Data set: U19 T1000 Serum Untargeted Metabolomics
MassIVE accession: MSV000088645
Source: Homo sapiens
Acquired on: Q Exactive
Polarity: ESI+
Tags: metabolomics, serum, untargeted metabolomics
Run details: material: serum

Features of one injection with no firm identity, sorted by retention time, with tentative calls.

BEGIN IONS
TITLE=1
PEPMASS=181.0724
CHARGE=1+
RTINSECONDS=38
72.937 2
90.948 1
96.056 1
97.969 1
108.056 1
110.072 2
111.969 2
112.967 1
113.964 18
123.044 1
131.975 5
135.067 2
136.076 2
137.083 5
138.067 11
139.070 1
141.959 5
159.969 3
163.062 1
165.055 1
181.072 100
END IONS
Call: Ion formula C7H9N4O2+; adduct and structure open.

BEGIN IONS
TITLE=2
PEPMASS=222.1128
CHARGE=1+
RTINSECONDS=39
58.066 46 C3H8N+
59.073 5
73.029 4 C3H5O2+
91.054 15 C7H7+
93.070 9 C7H9+
113.964 9
119.049 41 C8H7O+
120.081 4 C8H10N+
121.065 8 C8H9O+
135.044 11 C8H7O2+
137.083 4
141.959 6
155.975 6
156.983 5
163.039 8 C9H7O3+
164.921 6
165.055 13 C9H9O3+
178.123 49 C11H16NO+
181.072 86
182.076 7
200.973 4
222.113 100 C12H16NO3+ (precursor)
END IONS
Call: C12H16NO3+; most likely C12H15NO3 as [M+H]+. No structure assigned.

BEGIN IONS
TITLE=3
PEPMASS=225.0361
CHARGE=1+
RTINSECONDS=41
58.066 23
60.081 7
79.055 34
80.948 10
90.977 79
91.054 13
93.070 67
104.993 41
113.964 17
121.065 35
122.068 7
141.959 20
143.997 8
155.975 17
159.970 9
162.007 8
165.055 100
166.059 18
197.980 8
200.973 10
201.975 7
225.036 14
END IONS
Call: No annotation.

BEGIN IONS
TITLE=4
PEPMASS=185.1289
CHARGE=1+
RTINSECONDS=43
84.960 10
98.060 6 C5H8NO+
100.076 7 C5H10NO+
114.957 3
117.980 3
125.108 28 C7H13N2+
126.092 100 C7H12NO+
127.095 7
143.118 15 C7H15N2O+
185.129 21 C9H17N2O2+ (precursor)
END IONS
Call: Tentatively N-[3-(2-oxopyrrolidin-1-yl)propyl]acetamide, CC(=O)NCCCN1CCCC1=O (C9H16N2O2, [M+H]+).
Chance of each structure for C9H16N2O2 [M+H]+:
- N-[3-(2-oxopyrrolidin-1-yl)propyl]acetamide, CC(=O)NCCCN1CCCC1=O, p=51%
- something else, p=49%

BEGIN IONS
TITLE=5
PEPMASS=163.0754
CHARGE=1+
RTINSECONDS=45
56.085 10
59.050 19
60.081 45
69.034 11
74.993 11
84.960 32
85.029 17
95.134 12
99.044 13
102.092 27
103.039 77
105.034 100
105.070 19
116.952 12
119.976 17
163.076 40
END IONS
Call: Tentatively Benzoylacetone, CC(=O)CC(=O)c1ccccc1 (C10H10O2, [M+H]+).

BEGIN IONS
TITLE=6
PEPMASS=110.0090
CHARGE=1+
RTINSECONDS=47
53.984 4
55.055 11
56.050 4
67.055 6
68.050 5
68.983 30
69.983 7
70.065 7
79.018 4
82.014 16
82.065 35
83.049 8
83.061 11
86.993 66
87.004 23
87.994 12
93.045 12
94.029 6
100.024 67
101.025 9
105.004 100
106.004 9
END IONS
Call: Reads as magnesium adduct ion (MgC3H4NO2+).

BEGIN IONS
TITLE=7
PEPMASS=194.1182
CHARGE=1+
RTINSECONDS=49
56.998 3
58.066 15 C3H8N+
73.029 4 C3H5O2+
83.930 3
89.060 29
91.054 3 C7H7+
109.959 4
119.951 3
120.045 8 C7H6NO+
121.029 7 C7H5O2+
131.951 3
133.086 6
135.044 43 C8H7O2+
136.048 3
138.066 8
148.043 3
149.060 4 C9H9O2+
149.961 3
170.974 4
172.978 3
177.102 7
194.118 100 C11H16NO2+ (precursor)
END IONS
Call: Best ion formula, uncertain: C11H16NO2+.
Chance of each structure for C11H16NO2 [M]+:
- (3-carboxyphenyl)methyl-trimethylazanium, C[N+](C)(C)Cc1cccc(C(=O)O)c1, p=39%
- (4-carboxyphenyl)methyl-trimethylazanium, C[N+](C)(C)Cc1ccc(C(=O)O)cc1, p=5%
- something else, p=56%

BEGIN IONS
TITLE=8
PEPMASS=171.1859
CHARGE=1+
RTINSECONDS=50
72.045 4
72.081 7 C4H10N+
84.960 7
86.097 5 C5H12N+
88.953 11
89.071 6
89.940 6
100.112 100 C6H14N+
101.116 4
107.951 5
111.045 4
111.081 5
113.107 4 C6H13N2+
125.097 4
125.961 4
128.144 8 C8H18N+
130.967 24
131.930 8
142.147 21
148.977 23
149.941 12
171.186 6 C10H23N2+ (precursor)
END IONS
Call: C10H23N2+; most likely C10H22N2 as [M+H]+. No structure assigned.

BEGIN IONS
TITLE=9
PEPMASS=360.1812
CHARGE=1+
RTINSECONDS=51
59.909 6
78.050 5
105.034 31 C7H5O+
133.931 6
134.176 5
141.880 6
161.212 7
163.075 100 C10H11O2+
164.079 12
280.083 6
320.796 6
END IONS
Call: Tentatively Di(propylene glycol) dibenzoate, CC(COCC(C)OC(=O)c1ccccc1)OC(=O)c1ccccc1 (C20H22O5, [M+NH4]+). Likely class: Benzene and substituted derivatives. A better scan would help confirm this.
Chance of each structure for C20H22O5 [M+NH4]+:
- Di(propylene glycol) dibenzoate, CC(COCC(C)OC(=O)c1ccccc1)OC(=O)c1ccccc1, p=56%
- 2-(2-benzoyloxypropoxy)propyl benzoate, CC(COC(=O)c1ccccc1)OCC(C)OC(=O)c1ccccc1, p=10%
- 2-(1-benzoyloxypropan-2-yloxy)propyl benzoate, CC(COC(=O)c1ccccc1)OC(C)COC(=O)c1ccccc1, p=5%
- 3-(3-benzoyloxypropoxy)propyl benzoate, O=C(OCCCOCCCOC(=O)c1ccccc1)c1ccccc1, p=4%
- something else, p=25%

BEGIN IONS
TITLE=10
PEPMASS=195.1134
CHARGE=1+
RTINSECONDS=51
58.066 7 C3H8N+
70.066 46 C4H8N+
73.029 9 C3H5O2+
83.930 3
85.945 2
89.060 20
98.060 9 C5H8NO+
121.029 7 C7H5O2+
125.965 2
126.972 2
131.951 2
133.086 7
135.044 19 C8H7O2+
136.048 3
137.060 4 C8H9O2+
138.067 4
149.962 3
150.092 5 C9H12NO+
151.039 3
172.978 3
179.071 3
195.113 100 C10H15N2O2+ (precursor)
END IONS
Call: [M+H]+ of C10H14N2O2; a weak lead is O=C1C2CCCN2C(=O)C2CCCN12 or something close to it.
Chance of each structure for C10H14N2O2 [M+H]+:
- O=C1C2CCCN2C(=O)C2CCCN12, p=58%
- C=CCC1NC(=O)C2CCCN2C1=O, p=3%
- something else, p=39%

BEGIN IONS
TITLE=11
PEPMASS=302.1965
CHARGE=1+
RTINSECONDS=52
62.060 5 C2H8NO+
64.946 5
81.070 10 C6H9+
84.081 6 C5H10N+
85.095 5
93.030 5
102.091 100 C5H12NO+
103.095 8
123.081 7 C8H11O+
123.117 22 C9H15+
128.107 7 C7H14NO+
165.085 5
177.005 5
189.857 6
192.189 6
224.256 8
302.196 57 C15H28NO5+ (precursor)
END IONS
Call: Tentatively CC1(C)CC(OC(=O)CCC(=O)O)CC(C)(C)N1CCO (C15H27NO5, [M+H]+).
Chance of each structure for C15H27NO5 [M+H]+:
- CC1(C)CC(OC(=O)CCC(=O)O)CC(C)(C)N1CCO, p=63%
- CC1(C)CC(O)CC(C)(C)N1CCOC(=O)CCC(=O)O, p=5%
- CCON1C(C)(C)CC(OC(=O)CCC(=O)O)CC1(C)C, p=4%
- CC(O)N1C(C)(C)CC(OC(=O)CCC(=O)O)CC1(C)C, p=3%
- something else, p=25%

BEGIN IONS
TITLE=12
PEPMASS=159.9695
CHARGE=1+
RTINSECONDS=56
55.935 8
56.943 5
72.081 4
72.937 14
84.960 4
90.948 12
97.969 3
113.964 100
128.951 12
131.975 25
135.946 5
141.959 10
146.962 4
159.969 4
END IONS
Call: Reads as inorganic or metal-containing ion.

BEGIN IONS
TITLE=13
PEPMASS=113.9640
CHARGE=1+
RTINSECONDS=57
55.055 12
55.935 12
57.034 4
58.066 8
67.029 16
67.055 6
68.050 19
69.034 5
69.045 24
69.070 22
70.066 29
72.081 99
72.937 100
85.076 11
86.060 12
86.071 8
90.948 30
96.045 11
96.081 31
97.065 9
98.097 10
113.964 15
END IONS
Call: Reads as iron adduct ion (FeC2H4NO+). A better scan would help confirm this.

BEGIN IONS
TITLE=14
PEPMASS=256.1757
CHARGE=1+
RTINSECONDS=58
58.066 6
67.057 5
84.960 6
86.088 5
89.060 100 C4H9O2+ from *CCOCCO
90.063 8
124.021 5
131.164 7
133.086 61 C6H13O3+ from *CCOCCOCCO
149.976 6
177.113 7 C8H17O4+ from *CCOCCOCCOCCO
224.083 6
228.082 6
239.149 56 C10H23O6+
END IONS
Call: [M+NH4]+ of C10H22O6, probably pentaethylene glycol, OCCOCCOCCOCCOCCO.
Chance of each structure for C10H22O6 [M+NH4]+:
- pentaethylene glycol, OCCOCCOCCOCCOCCO, p=89%
- something else, p=11%

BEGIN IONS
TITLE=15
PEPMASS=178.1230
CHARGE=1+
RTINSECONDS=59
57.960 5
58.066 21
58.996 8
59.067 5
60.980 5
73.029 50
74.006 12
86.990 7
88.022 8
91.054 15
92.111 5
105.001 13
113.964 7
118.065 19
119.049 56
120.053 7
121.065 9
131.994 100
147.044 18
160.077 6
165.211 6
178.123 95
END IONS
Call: C11H16NO+; most likely C11H15NO as [M+H]+. No structure assigned.

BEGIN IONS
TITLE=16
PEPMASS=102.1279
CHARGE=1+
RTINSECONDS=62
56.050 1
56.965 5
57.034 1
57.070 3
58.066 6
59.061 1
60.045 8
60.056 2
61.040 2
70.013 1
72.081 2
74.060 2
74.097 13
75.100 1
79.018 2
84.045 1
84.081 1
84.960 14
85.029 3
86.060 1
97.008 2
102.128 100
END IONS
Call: Best ion formula, uncertain: C6H16N+.

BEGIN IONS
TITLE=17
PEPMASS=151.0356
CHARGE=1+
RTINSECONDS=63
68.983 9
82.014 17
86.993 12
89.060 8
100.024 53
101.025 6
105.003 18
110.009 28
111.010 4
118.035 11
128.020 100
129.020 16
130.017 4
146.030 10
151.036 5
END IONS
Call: Reads as magnesium adduct ion (MgC5H7N2O2+).

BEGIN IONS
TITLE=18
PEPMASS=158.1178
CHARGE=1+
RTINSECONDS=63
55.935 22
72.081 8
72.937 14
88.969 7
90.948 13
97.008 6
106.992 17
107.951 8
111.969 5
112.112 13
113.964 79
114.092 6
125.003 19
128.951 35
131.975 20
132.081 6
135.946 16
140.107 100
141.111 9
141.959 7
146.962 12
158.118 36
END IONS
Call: Ion formula C8H16NO2+; adduct and structure open. Much of the strong signal is not assigned to this ion.

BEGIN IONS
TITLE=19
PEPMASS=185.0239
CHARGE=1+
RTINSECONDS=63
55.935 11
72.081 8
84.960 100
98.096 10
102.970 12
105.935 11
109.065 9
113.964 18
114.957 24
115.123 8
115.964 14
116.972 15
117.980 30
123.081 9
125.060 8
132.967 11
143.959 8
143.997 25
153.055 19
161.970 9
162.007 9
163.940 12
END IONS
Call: Reads as inorganic or metal-containing ion.

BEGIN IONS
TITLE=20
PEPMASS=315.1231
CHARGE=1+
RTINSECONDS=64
105.034 17 C7H5O+
149.060 100 C9H9O2+
150.063 12
249.061 16
END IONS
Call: Best ion formula, uncertain: C18H19O5+. This ion alone may not settle the call.

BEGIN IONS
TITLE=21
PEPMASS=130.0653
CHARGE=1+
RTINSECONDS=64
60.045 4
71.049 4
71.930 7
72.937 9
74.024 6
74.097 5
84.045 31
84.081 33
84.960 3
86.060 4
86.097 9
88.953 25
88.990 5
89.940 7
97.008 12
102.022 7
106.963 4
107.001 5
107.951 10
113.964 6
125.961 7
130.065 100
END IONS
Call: Best ion formula, uncertain: C9H8N+. Possibly formed in the source.

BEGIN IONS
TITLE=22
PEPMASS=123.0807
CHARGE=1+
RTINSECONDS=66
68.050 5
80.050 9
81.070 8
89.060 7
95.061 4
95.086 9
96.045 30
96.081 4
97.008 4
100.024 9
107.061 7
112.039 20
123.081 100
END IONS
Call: Ion formula C8H11O+; adduct and structure open. A better scan would help confirm this.
